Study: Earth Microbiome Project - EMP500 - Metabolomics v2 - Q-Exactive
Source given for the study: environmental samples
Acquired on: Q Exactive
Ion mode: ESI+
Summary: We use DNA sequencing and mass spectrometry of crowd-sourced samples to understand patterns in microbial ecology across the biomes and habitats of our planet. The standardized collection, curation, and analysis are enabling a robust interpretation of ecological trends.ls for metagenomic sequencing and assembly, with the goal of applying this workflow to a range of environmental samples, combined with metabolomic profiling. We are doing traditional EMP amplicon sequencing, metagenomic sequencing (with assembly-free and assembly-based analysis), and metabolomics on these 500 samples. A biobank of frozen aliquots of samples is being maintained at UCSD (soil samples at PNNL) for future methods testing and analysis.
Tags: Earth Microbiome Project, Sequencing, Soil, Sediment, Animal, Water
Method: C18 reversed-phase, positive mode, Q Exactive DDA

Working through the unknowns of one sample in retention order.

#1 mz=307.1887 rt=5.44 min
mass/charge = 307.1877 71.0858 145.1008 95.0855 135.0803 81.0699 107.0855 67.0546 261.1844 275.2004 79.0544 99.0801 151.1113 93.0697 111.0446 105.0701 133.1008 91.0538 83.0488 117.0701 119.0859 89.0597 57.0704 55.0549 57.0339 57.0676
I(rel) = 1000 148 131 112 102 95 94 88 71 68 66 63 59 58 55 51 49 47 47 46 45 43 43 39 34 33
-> Tentative composition C16H28NaO4+. A better scan would help confirm this.

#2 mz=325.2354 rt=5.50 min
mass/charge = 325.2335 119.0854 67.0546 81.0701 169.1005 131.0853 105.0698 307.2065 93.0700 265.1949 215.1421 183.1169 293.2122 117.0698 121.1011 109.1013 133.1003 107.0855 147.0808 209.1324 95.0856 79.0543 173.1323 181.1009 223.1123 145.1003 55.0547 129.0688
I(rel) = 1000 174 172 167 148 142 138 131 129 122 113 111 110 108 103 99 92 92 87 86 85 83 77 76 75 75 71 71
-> A weak lead: MG 14:0, C17H34O4, [M+Na]+. This ion alone may not settle the call.

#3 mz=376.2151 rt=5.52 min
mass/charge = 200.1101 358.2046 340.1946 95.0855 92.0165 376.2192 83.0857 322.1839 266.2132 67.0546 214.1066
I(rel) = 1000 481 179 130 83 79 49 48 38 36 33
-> Likely formula C18H33NO5S ([M+H]+, ion C18H34NO5S+).

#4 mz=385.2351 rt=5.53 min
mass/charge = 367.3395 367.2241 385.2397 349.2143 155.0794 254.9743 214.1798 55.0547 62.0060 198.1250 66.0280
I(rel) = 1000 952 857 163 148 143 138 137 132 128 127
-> Tentative composition C22H34NaO4+.

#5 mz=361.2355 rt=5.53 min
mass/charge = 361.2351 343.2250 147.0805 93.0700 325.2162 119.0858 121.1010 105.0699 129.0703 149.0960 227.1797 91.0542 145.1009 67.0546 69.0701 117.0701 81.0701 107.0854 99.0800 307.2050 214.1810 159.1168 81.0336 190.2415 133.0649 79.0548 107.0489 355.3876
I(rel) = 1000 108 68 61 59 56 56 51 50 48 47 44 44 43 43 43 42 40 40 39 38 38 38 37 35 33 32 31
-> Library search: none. Ranked ion formulas (unconfirmed): C20H34NaO4+ (score 0.35, explains 86%). Neutral losses: H2O to 343.2250. Fragments with one fitting formula: 129.0703 C10H9+, 121.1010 C9H13+, 119.0858 C9H11+, 105.0699 C8H9+, 93.0700 C7H9+.

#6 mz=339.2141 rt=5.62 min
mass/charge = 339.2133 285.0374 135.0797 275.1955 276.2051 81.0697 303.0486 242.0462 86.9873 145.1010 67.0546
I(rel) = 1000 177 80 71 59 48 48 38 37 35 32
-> Tentative composition C17H32NaO5+. This ion alone may not settle the call.

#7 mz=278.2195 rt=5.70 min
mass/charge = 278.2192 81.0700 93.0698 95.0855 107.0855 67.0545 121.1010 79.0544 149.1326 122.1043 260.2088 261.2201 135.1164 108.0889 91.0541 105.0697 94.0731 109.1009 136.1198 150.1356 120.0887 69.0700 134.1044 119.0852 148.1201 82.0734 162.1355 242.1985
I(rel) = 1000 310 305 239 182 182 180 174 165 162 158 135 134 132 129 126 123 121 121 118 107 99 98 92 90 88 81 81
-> The ion is C18H29O2+. What was isolated is the M+1 isotope of that ion.

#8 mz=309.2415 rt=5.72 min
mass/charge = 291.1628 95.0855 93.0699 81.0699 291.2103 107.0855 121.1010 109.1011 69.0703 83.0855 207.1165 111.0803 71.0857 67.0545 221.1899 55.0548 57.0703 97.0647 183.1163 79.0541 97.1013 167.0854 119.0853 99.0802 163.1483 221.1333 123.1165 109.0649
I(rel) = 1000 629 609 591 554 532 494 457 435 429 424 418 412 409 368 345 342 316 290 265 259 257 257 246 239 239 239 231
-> Tentative composition C19H33O3+.

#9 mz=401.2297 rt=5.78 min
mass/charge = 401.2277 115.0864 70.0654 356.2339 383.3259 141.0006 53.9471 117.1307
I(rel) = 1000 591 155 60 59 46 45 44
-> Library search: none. No confident formula. Fragments with one fitting formula: 115.0864 C5H11N2O+, 70.0654 C4H8N+.

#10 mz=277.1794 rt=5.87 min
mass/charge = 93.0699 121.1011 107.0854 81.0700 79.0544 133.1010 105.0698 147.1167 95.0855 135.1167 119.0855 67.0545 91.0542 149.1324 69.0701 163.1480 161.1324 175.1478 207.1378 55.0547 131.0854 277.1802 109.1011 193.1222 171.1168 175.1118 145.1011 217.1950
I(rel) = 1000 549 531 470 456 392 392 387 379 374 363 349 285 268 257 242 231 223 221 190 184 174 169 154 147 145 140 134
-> The ion is C17H25O3+. A better scan would help confirm this.
Possible structures for C17H24O3 [M+H]+ (probability): 0.28 shogaol, CCCCCC=CC(=O)CCc1ccc(O)c(OC)c1; 0.72 other

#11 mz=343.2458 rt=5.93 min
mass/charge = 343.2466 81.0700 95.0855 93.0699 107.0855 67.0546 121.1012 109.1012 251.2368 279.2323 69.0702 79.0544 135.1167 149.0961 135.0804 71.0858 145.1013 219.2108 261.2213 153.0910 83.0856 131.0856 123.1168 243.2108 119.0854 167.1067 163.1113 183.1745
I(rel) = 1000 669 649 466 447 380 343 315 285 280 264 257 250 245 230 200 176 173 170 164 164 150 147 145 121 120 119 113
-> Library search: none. No confident formula. Fragments with one fitting formula: 107.0855 C8H11+, 95.0855 C7H11+, 93.0699 C7H9+, 81.0700 C6H9+, 67.0546 C5H7+.

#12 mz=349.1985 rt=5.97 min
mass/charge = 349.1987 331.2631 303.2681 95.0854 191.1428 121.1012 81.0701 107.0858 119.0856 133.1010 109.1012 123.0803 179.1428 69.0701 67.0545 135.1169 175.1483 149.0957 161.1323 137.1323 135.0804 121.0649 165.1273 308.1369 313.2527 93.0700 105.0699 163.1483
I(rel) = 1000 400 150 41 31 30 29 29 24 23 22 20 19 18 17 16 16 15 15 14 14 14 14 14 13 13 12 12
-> Tentative composition C18H30NaO5+. A better scan would help confirm this.

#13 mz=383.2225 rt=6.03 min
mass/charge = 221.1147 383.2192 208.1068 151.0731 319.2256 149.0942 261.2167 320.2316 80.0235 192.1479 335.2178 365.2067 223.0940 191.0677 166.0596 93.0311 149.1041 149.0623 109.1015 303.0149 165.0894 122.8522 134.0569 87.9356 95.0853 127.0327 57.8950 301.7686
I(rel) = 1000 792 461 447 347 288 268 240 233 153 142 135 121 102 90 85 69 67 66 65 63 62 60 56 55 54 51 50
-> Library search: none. No confident formula. Fragments with one fitting formula: 109.1015 C8H13+, 95.0853 C7H11+.

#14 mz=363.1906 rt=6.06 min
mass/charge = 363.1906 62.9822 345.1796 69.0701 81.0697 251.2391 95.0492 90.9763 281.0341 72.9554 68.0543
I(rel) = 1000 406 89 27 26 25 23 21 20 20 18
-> Tentative composition C19H27N2O5+. A better scan would help confirm this.

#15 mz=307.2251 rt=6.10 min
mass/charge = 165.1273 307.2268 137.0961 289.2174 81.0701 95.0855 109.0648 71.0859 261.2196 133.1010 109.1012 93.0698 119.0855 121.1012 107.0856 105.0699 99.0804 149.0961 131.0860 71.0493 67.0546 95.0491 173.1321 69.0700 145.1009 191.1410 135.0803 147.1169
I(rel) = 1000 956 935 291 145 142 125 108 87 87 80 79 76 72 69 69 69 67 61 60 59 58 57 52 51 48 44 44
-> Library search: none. No confident formula. Fragments with one fitting formula: 165.1273 C11H17O+, 137.0961 C9H13O+, 109.0648 C7H9O+, 95.0855 C7H11+, 81.0701 C6H9+.

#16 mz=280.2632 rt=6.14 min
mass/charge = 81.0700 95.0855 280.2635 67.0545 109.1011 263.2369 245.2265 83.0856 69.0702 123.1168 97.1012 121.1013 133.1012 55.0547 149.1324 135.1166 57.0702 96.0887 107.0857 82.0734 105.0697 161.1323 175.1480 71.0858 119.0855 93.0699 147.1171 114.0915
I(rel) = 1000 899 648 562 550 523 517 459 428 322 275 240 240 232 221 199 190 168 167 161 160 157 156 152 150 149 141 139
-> The ion is C18H34NO+.

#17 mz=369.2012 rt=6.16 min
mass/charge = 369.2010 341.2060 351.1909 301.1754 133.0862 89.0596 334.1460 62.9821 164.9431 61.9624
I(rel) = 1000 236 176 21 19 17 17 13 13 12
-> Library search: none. Ranked ion formulas (unconfirmed): C18H29N2O6+ (score 0.85, explains 74%). Top candidate: [M+H]+ of C18H28N2O6. Neutral losses: H2O to 351.1909, CO to 341.2060. Fragments with one fitting formula: 133.0862 C6H13O3+, 89.0596 C4H9O2+.

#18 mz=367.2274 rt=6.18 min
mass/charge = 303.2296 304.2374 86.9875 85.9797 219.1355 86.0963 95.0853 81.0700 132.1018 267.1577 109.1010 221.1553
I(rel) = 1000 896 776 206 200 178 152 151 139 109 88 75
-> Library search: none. No confident formula. Fragments with one fitting formula: 132.1018 C6H14NO2+, 109.1010 C8H13+, 95.0853 C7H11+, 86.0963 C5H12N+, 81.0700 C6H9+.

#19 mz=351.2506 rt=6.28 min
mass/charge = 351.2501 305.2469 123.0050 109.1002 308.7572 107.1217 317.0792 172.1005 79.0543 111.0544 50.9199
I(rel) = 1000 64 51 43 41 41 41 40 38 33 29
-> The ion is C19H36NaO4+. This ion alone may not settle the call.
